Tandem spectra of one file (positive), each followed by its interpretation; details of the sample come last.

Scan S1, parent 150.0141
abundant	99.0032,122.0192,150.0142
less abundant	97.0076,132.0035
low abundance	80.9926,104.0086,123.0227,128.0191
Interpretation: Losses from the precursor: H2O to 132.0035, CO to 122.0192. No confident formula. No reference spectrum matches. Retention time: 14.1 min.

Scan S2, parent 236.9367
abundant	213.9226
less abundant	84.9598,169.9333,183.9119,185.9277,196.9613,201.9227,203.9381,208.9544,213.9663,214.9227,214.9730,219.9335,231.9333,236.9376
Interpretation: Reads as inorganic or metal-containing ion. (p = 0.80). Retention time: 14.1 min.

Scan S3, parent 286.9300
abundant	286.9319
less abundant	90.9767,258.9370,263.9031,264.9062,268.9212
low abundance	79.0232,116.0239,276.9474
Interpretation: Reads as inorganic or metal-containing ion. (p = 0.80). Retention time: 14.1 min.

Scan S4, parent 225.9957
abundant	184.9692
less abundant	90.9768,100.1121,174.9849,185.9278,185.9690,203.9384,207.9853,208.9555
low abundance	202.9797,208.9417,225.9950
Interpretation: Reads as inorganic or metal-containing ion. (p = 0.80). Retention time: 14.1 min.

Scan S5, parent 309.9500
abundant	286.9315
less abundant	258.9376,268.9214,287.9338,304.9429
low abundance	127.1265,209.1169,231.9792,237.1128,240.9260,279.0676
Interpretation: Reads as inorganic or metal-containing ion. (p = 0.80). Retention time: 14.1 min.

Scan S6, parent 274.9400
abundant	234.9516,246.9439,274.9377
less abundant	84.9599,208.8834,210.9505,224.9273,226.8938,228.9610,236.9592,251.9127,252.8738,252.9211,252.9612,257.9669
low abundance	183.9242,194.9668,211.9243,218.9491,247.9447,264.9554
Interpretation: Reads as inorganic or metal-containing ion. (p = 0.80). Retention time: 14.1 min.

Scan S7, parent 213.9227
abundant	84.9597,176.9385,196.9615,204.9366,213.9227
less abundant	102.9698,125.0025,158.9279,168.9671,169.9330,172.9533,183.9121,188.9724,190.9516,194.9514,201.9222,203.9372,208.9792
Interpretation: Reads as inorganic or metal-containing ion. (p = 0.80). Retention time: 14.1 min.

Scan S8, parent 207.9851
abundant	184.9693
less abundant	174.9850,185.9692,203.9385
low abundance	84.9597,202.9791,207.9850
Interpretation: Reads as inorganic or metal-containing ion. (p = 0.80). Retention time: 14.1 min.

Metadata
Source given for the study: environmental samples
Instrument: Q Exactive
Study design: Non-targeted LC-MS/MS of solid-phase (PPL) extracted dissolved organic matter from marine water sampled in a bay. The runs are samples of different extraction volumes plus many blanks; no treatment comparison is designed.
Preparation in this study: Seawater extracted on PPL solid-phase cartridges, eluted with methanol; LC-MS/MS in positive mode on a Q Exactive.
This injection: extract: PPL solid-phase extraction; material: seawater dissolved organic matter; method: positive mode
Dataset: Marine DOM Hawaii K-Bay Survey
Tags: DOM, K-Bay, Hawaii, Environmental Metabolomics
